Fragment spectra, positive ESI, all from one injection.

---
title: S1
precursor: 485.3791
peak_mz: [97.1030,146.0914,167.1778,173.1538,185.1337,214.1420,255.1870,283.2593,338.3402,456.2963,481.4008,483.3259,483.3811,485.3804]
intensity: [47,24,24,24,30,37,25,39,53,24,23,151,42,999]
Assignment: Best ion formula, uncertain: C26H54NaO6+. Another ion of the same compound would help confirm this. Retention time: 477 s.

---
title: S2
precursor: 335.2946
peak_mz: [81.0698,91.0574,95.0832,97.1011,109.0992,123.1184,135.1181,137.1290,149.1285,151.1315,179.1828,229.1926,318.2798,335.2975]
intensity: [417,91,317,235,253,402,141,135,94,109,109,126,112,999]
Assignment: Low-mass fragments fit 97.1011 C7H13+, 81.0698 C6H9+. Retention time: 478 s.

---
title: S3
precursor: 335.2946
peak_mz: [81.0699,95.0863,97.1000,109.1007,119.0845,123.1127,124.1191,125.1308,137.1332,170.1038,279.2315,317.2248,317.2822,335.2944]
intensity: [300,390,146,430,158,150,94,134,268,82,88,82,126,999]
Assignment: The ion is C22H39O2+. Retention time: 478 s.

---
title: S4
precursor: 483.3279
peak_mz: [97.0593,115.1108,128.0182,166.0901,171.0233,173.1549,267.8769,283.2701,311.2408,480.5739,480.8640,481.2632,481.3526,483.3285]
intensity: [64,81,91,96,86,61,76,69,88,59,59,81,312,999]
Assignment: Best ion formula, uncertain: C25H48NaO7+. Another ion of the same compound would help confirm this. Retention time: 479 s.

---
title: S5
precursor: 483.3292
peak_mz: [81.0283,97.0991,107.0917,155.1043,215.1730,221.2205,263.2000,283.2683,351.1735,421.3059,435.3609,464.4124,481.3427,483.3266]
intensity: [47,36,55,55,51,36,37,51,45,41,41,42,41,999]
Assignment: Best ion formula, uncertain: C25H48NaO7+. Another ion of the same compound would help confirm this. Retention time: 480 s.

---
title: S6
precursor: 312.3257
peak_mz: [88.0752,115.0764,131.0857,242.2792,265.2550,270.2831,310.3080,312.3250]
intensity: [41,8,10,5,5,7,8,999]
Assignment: Likely formula C20H41NO ([M+H]+, ion C20H42NO+). Retention time: 482 s.

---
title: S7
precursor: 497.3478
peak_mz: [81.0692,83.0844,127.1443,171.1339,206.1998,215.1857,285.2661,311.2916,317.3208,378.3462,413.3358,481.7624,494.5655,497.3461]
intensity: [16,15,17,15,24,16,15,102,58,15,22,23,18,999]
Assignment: Best ion formula, uncertain: C28H49O7+. A better scan would help confirm this. Retention time: 483 s.

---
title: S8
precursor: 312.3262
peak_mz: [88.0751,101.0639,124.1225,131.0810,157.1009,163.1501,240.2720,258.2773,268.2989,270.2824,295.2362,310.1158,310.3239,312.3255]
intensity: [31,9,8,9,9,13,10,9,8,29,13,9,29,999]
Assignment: Best ion formula, uncertain: C20H42NO+. Retention time: 484 s.

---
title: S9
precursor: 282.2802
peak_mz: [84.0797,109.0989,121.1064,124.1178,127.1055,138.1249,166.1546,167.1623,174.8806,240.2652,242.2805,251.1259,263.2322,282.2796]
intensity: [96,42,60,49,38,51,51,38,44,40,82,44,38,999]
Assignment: Best ion formula, uncertain: C18H36NO+. A better scan would help confirm this. Retention time: 485 s.

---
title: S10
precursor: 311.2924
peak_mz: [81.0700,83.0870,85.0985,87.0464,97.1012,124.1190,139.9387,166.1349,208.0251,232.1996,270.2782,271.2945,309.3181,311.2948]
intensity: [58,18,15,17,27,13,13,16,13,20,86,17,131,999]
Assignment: Low-mass fragments fit 97.1012 C7H13+, 81.0700 C6H9+. Retention time: 486 s.

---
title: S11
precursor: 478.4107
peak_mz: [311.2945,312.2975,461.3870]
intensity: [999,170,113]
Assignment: The ion is C26H56NO6+. Much of the strong signal is not assigned to this ion. Retention time: 489 s.

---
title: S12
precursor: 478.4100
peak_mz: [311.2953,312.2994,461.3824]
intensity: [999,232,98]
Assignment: The ion is C26H56NO6+. Much of the strong signal is not assigned to this ion. Retention time: 490 s.

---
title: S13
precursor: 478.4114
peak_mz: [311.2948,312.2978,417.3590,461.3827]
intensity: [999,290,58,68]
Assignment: The ion is C26H56NO6+. Much of the strong signal is not assigned to this ion. Retention time: 491 s.

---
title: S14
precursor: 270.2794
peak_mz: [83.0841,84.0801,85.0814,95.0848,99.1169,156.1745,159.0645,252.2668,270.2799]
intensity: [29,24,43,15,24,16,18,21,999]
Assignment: Best ion formula, uncertain: C17H36NO+. (p = 0.84). Retention time: 493 s.
Fragment ions: 270.2799 = precursor | 252.2668 = C17H34N+ loss of H2O | 156.1745 = C10H22N+ | 99.1169 = C7H15+ | 95.0848 = C7H11+ | 84.0801 = C5H10N+

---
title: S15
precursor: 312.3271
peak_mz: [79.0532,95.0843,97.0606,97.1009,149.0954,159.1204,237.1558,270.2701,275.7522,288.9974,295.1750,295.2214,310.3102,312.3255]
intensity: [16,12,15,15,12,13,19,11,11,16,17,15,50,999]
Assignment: Best ion formula, uncertain: C20H42NO+. A better scan would help confirm this. Retention time: 495 s.

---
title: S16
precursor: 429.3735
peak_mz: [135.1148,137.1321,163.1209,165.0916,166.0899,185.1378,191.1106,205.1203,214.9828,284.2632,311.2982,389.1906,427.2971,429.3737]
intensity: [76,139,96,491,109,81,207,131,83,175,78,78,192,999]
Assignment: The ion is C29H49O2+. A better scan would help confirm this. Retention time: 495 s.

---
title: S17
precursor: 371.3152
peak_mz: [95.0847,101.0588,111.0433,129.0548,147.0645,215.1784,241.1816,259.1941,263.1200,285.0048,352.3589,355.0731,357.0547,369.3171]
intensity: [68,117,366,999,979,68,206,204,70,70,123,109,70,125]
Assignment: The ion is C22H43O4+. A better scan would help confirm this. (p = 0.97). Retention time: 499 s.
Fragment ions: 147.0645 = C6H11O4+ | 129.0548 = C6H9O3+ | 111.0433 = C6H7O2+ | 101.0588 = C5H9O2+ | 95.0847 = C7H11+

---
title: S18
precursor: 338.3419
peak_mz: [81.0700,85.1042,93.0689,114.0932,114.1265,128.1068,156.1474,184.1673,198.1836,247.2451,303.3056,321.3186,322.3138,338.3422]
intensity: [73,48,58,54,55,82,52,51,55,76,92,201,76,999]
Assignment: The ion is C22H44NO+. Retention time: 500 s.

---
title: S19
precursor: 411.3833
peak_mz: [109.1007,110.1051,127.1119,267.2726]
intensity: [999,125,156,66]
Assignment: Best ion formula, uncertain: C26H51O3+. A better scan would help confirm this. (p = 0.84). Retention time: 501 s.
Fragment ions: 127.1119 = C8H15O+ | 109.1007 = C8H13+

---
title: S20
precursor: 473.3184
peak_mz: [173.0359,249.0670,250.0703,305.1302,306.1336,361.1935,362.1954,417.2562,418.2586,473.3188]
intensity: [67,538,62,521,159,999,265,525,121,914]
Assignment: The ion is C29H46O3P+. A better scan would help confirm this. Retention time: 501 s.

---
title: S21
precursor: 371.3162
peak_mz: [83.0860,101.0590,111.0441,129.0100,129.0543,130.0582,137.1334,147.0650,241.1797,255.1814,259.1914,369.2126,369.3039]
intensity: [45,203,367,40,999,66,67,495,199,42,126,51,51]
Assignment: [M+H]+ of C22H42O4; best candidate, uncertain: Di(2-ethylhexyl) adipate, CCCCC(CC)COC(=O)CCCCC(=O)OCC(CC)CCCC. (p = 0.69). Retention time: 502 s.
Fragment ions: 241.1797 = C14H25O3+ | 147.0650 = C6H11O4+ | 129.0543 = C6H9O3+ | 111.0441 = C6H7O2+ | 101.0590 = C5H9O2+ | 83.0860 = C6H11+
Chance of each structure for C22H42O4 [M+H]+: Di(2-ethylhexyl) adipate, CCCCC(CC)COC(=O)CCCCC(=O)OCC(CC)CCCC (69%) | bis(2,2,4-trimethylpentyl) hexanedioate, CC(C)CC(C)(C)COC(=O)CCCCC(=O)OCC(C)(C)CC(C)C (5%) | Dioctyl adipate, CCCCCCCCOC(=O)CCCCC(=O)OCCCCCCCC (4%) | not listed (22%)

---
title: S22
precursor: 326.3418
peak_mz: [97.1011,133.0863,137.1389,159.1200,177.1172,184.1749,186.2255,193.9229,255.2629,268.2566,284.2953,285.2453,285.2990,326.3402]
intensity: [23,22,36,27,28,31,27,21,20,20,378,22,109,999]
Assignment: Best ion formula, uncertain: C21H44NO+. Retention time: 505 s.

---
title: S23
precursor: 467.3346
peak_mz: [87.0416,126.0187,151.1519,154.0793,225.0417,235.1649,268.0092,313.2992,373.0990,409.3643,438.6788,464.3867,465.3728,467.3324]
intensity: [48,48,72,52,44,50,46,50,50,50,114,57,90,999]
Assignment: Best ion formula, uncertain: C25H48NaO6+. Another ion of the same compound would help confirm this. Retention time: 509 s.

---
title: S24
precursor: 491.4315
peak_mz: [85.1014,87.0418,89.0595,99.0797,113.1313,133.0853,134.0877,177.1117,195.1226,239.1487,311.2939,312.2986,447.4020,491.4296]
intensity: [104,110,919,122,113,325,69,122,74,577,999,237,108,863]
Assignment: The ion is C28H59O6+. Class: Organooxygen compounds. (p = 0.91). Retention time: 510 s.
Fragment ions: 491.4296 = precursor | 447.4020 = C26H55O5+ loss of C2H4O | 239.1487 = C10H23O6+ | 195.1226 = C8H19O5+ | 113.1313 = C8H17+ | 99.0797 = C6H11O+ | 85.1014 = C6H13+

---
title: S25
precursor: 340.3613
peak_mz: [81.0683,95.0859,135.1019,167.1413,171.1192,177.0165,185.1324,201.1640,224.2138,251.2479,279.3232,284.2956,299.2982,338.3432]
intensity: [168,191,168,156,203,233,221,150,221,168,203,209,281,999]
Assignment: Low-mass fragments fit 95.0859 C7H11+. Retention time: 510 s.

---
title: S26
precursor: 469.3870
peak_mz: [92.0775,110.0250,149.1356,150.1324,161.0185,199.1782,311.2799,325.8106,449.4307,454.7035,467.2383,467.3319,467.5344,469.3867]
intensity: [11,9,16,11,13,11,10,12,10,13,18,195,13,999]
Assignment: Best ion formula, uncertain: C26H54NaO5+. Another ion of the same compound would help confirm this. Retention time: 512 s.

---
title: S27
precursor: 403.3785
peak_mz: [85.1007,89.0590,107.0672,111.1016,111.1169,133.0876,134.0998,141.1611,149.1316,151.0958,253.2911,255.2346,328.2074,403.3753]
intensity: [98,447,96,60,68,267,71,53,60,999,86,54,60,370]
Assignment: Likely formula C24H50O4 ([M+H]+, ion C24H51O4+). A better scan would help confirm this. (p = 0.87). Retention time: 513 s.
Fragment ions: 403.3753 = precursor | 151.0958 = C6H15O4+ | 149.1316 = C11H17+ | 111.1169 = C8H15+ | 85.1007 = C6H13+
Chance of each structure for C24H50O4 [M+H]+: 2-[2-(2-octadecoxyethoxy)ethoxy]ethanol, CCCCCCCCCCCCCCCCCCOCCOCCOCCO (31%) | not listed (69%)

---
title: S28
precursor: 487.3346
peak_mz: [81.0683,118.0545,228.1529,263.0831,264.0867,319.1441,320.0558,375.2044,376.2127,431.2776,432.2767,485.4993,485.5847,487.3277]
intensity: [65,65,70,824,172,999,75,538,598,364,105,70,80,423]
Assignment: Best ion formula, uncertain: C30H48O3P+. A better scan would help confirm this. (p = 0.77). Retention time: 514 s.
Fragment ions: 487.3277 = precursor | 432.2767 = C26H41O3P+• | 319.1441 = C18H24O3P+ | 263.0831 = C14H16O3P+

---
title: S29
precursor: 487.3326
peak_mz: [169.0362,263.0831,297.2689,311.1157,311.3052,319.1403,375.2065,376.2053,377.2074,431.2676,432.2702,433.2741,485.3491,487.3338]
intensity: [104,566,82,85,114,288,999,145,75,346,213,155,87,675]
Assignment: Best ion formula, uncertain: C30H48O3P+. A better scan would help confirm this. (p = 0.78). Retention time: 514 s.
Fragment ions: 487.3338 = precursor | 375.2065 = C22H32O3P+ | 263.0831 = C14H16O3P+

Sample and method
Organism: Homo sapiens
Acquired on: maXis impact HD
Preparation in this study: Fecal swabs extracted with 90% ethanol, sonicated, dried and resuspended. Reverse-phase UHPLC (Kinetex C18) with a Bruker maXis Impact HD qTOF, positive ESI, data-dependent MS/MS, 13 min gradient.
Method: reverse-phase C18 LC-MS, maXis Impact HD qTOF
Material: stool (fecal swab)
Extract: 90% ethanol-water
Study: American Gut Phase 1 - Metabolomics
